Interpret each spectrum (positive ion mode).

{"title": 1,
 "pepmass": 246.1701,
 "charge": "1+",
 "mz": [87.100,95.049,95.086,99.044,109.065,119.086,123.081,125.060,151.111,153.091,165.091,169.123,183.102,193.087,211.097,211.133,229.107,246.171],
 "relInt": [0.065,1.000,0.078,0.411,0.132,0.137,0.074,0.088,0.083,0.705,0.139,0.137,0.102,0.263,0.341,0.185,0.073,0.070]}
C12H24NO4+; most likely C12H20O4 as [M+NH4]+. No structure assigned. This scan alone may not settle the call. (p = 0.91). Retention time: 1.9 min.
Fragment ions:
  m/z 95.049 C6H7O+ (loss of C6H17NO3)
  m/z 95.086 C7H11+ (loss of C5H13NO4)
  m/z 99.044 C5H7O2+ (loss of C7H17NO2)
  m/z 109.065 C7H9O+ (loss of C5H15NO3)
  m/z 119.086 C9H11+ (loss of C3H13NO4)
  m/z 123.081 C8H11O+ (loss of C4H13NO3)
  m/z 125.060 C7H9O2+ (loss of C5H15NO2)
  m/z 151.111 C10H15O+ (loss of C2H9NO3)
  m/z 153.091 C9H13O2+ (loss of C3H11NO2)
  m/z 165.091 C10H13O2+ (loss of C2H11NO2)
  m/z 169.123 C10H17O2+ (loss of C2H7NO2)
  m/z 183.102 C10H15O3+ (loss of C2H9NO)
  m/z 211.133 C12H19O3+ (loss of H2O + NH3)
  m/z 246.171 precursor
Ranked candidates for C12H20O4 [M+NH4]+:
  10% CC(=O)CCC(=O)CCCCCCC(=O)O (in silico)
  90% something else

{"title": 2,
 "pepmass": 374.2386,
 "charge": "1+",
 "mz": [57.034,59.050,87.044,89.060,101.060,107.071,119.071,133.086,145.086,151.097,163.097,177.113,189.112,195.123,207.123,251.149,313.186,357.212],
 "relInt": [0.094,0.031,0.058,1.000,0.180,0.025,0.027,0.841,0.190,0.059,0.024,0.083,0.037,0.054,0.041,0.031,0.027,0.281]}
Tentatively 1,3-bis[2-[2-(2-hydroxyethoxy)ethoxy]ethoxy]propan-2-ol, OCCOCCOCCOCC(O)COCCOCCOCCO or a related isomer (C15H32O9, [M+NH4]+). Likely class: Glycerolipids. (p = 0.51). Retention time: 2.0 min.
Fragment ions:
  m/z 57.034 C3H5O+
  m/z 87.044 C4H7O2+
  m/z 89.060 C4H9O2+
  m/z 101.060 C5H9O2+
  m/z 133.086 C6H13O3+
  m/z 145.086 C7H13O3+
  m/z 151.097 C6H15O4+
  m/z 177.113 C8H17O4+ (loss of C7H19NO5)
  m/z 195.123 C8H19O5+ (loss of C7H17NO4)
  m/z 357.212 C15H33O9+ (loss of NH3)
Ranked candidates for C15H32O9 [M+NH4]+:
  32% 1,3-bis[2-[2-(2-hydroxyethoxy)ethoxy]ethoxy]propan-2-ol, OCCOCCOCCOCC(O)COCCOCCOCCO
  7% OCCOCCOCC(COCCOCCO)OCCOCCO
  4% OCCOCCOCCOCCOCCOCCOCC(O)CO
  57% something else

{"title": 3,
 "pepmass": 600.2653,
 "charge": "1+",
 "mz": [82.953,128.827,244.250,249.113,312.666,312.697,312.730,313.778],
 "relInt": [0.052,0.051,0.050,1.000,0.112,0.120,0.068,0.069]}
Tentatively Lyoniresinol 9'-glucoside, COc1cc(C2c3c(cc(OC)c(O)c3OC)CC(CO)C2COC2OC(CO)C(O)C(O)C2O)cc(OC)c1O or a related isomer (C28H38O13, [M+NH4]+). Likely class: Lignan glycosides. (p = 0.61). Retention time: 2.4 min.
Fragment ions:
  m/z 249.113 C14H17O4+
Ranked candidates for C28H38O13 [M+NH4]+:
  61% Lyoniresinol 9'-glucoside, COc1cc(C2c3c(cc(OC)c(O)c3OC)CC(CO)C2COC2OC(CO)C(O)C(O)C2O)cc(OC)c1O
  6% COc1cc(C2c3c(cc(OC)c(OC)c3O)CC(COC3OC(CO)C(O)C(O)C3O)C2CO)cc(O)c1OC
  5% Lyoniresinol 9-glucoside, COc1cc(C2c3c(cc(OC)c(O)c3OC)CC(COC3OC(CO)C(O)C(O)C3O)C2CO)cc(OC)c1O
  4% COc1cc(C2c3c(cc(OC)c(OC)c3O)CC(CO)C2COC2OC(CO)C(O)C(O)C2O)cc(OC)c1O
  24% something else

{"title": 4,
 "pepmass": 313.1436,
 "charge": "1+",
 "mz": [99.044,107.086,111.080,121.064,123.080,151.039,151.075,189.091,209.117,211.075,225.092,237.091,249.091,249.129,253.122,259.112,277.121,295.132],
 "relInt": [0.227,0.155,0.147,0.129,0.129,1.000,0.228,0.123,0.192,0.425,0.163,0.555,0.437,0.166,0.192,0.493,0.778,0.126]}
C19H21O4+; most likely C19H20O4 as [M+H]+. No structure assigned. (p = 0.74). Retention time: 2.6 min.
Fragment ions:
  m/z 99.044 C5H7O2+
  m/z 107.086 C8H11+
  m/z 111.080 C7H11O+
  m/z 121.064 C8H9O+ (loss of C11H12O3)
  m/z 123.080 C8H11O+ (loss of C11H10O3)
  m/z 151.039 C8H7O3+ (loss of C11H14O)
  m/z 151.075 C9H11O2+ (loss of C10H10O2)
  m/z 189.091 C12H13O2+ (loss of C7H8O2)
  m/z 209.117 C12H17O3+ (loss of C7H4O)
  m/z 211.075 C14H11O2+ (loss of C5H10O2)
  m/z 225.092 C15H13O2+ (loss of C4H8O2)
  m/z 237.091 C16H13O2+ (loss of C3H8O2)
  m/z 249.091 C17H13O2+ (loss of C2H8O2)
  m/z 253.122 C17H17O2+ (loss of C2H4O2)
  m/z 259.112 C19H15O+ (loss of 3 H2O)

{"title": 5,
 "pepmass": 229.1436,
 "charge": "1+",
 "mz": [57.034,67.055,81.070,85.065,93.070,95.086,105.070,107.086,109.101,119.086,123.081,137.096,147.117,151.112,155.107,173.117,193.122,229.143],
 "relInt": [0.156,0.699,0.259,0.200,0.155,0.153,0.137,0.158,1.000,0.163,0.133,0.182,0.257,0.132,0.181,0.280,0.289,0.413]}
C12H21O4+; most likely C12H20O4 as [M+H]+. No structure assigned. (p = 0.90). Retention time: 3.0 min.
Fragment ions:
  m/z 57.034 C3H5O+ (loss of C9H16O3)
  m/z 67.055 C5H7+ (loss of C7H14O4)
  m/z 81.070 C6H9+ (loss of C6H12O4)
  m/z 85.065 C5H9O+ (loss of C7H12O3)
  m/z 93.070 C7H9+ (loss of C5H12O4)
  m/z 95.086 C7H11+ (loss of C5H10O4)
  m/z 105.070 C8H9+ (loss of C4H12O4)
  m/z 107.086 C8H11+ (loss of C4H10O4)
  m/z 109.101 C8H13+ (loss of C4H8O4)
  m/z 119.086 C9H11+ (loss of C3H10O4)
  m/z 123.081 C8H11O+ (loss of C4H10O3)
  m/z 137.096 C9H13O+ (loss of C3H8O3)
  m/z 147.117 C11H15+ (loss of CH6O4)
  m/z 151.112 C10H15O+ (loss of C2H6O3)
  m/z 155.107 C9H15O2+ (loss of C3H6O2)
  m/z 173.117 C9H17O3+ (loss of C3H4O)
  m/z 193.122 C12H17O2+ (loss of 2 H2O)
  m/z 229.143 precursor

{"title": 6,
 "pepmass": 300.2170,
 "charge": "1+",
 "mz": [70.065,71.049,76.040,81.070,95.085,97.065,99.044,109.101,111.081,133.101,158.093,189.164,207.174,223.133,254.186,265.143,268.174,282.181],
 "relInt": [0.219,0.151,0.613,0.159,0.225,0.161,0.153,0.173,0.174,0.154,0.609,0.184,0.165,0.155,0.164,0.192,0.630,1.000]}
C16H30NO4+; most likely C16H29NO4 as [M+H]+. No structure assigned. Likely class: Carboxylic acids and derivatives. (p = 0.87). Retention time: 3.1 min.
Fragment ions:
  m/z 70.065 C4H8N+
  m/z 71.049 C4H7O+
  m/z 76.040 C2H6NO2+
  m/z 81.070 C6H9+
  m/z 95.085 C7H11+
  m/z 97.065 C6H9O+
  m/z 99.044 C5H7O2+
  m/z 109.101 C8H13+ (loss of C8H17NO4)
  m/z 111.081 C7H11O+ (loss of C9H19NO3)
  m/z 133.101 C10H13+ (loss of C6H17NO4)
  m/z 189.164 C14H21+ (loss of C2H9NO4)
  m/z 207.174 C14H23O+ (loss of C2H7NO3)
  m/z 223.133 C13H19O3+ (loss of C3H11NO)

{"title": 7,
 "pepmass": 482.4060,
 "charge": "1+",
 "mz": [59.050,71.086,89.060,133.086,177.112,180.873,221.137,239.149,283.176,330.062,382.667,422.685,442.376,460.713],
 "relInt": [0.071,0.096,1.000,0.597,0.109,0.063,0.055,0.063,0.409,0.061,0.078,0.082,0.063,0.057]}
C25H56NO7+; most likely C25H52O7 as [M+NH4]+. No structure assigned. Likely class: Organooxygen compounds. (p = 0.86). Retention time: 6.1 min.
Fragment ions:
  m/z 59.050 C3H7O+
  m/z 71.086 C5H11+
  m/z 239.149 C10H23O6+
  m/z 283.176 C12H27O7+ (loss of C13H29N)
Ranked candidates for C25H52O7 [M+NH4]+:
  27% CCCCCCCCCCCCCOCCOCCOCCOCCOCCOCCO
  8% CCCCCCCCCCCC(C)OCCOCCOCCOCCOCCOCCO (in silico)
  65% something else

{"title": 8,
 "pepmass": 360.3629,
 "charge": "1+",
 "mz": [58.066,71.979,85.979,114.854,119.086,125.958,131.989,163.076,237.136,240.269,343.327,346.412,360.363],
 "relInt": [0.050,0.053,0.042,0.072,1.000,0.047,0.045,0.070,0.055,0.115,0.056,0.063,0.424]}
C25H46N+; most likely C25H46N as [M]+. No structure assigned. Likely class: Benzene and substituted derivatives. This scan alone may not settle the call. (p = 0.91). Retention time: 6.3 min.
Fragment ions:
  m/z 58.066 C3H8N+
  m/z 119.086 C9H11+
  m/z 240.269 C16H34N+ (loss of C9H12)
  m/z 360.363 precursor
Ranked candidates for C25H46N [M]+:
  42% (4-ethylphenyl)methyl-dimethyl-tetradecylazanium, CCCCCCCCCCCCCC[N+](C)(C)Cc1ccc(CC)cc1
  58% something else

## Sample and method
Organism: Homo sapiens
MS platform: Q Exactive
Study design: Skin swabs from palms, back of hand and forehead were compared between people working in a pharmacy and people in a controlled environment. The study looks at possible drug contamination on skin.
Run details: material: skin swab
Title: Pharm vs Control Skin study
Keywords: Skin, Metabolomics, Drugs
Repository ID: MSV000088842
